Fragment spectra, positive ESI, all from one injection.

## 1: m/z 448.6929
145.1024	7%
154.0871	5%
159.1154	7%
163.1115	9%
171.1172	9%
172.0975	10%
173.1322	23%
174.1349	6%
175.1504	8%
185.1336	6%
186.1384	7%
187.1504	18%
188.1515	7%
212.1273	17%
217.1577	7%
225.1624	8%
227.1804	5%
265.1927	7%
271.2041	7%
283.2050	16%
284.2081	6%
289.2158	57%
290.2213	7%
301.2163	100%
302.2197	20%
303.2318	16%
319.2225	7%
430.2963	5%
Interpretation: Low-mass fragments fit 173.1322 C13H17+, 171.1172 C13H15+, 154.0871 C8H12NO2+. tR 11.4 min.

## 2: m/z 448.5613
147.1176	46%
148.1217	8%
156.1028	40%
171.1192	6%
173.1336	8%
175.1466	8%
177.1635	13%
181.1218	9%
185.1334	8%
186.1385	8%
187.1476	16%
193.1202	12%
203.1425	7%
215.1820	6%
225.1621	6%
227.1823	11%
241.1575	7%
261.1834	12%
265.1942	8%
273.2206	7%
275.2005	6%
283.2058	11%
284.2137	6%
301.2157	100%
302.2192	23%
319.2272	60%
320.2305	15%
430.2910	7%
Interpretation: Low-mass fragments fit 173.1336 C13H17+, 156.1028 C8H14NO2+, 147.1176 C11H15+. tR 11.6 min.

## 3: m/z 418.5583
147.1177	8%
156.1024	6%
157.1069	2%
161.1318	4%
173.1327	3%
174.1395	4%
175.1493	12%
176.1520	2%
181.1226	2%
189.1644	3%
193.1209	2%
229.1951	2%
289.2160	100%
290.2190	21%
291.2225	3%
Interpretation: Low-mass fragments fit 156.1024 C8H14NO2+, 147.1177 C11H15+. tR 12.3 min.

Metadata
Organism: Sorangium cellulosum
MS platform: maXis 4G
Study design: Method development for SPL-MS2, a data acquisition approach for LC-MS2 of myxobacterial extracts, compared with standard auto-MS2. Two Sorangium cellulosum strains were grown in several media, and extracts pooled from three biological replicates were measured in technical triplicate, together with medium blanks.
Sample metadata: strain: So ce38; method: SPL-MS2; medium: A medium; extract: culture extract
Title: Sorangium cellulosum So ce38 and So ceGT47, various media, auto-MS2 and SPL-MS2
Tags: myxobacteria, Sorangium cellulosum, SPL-MS2
Accession: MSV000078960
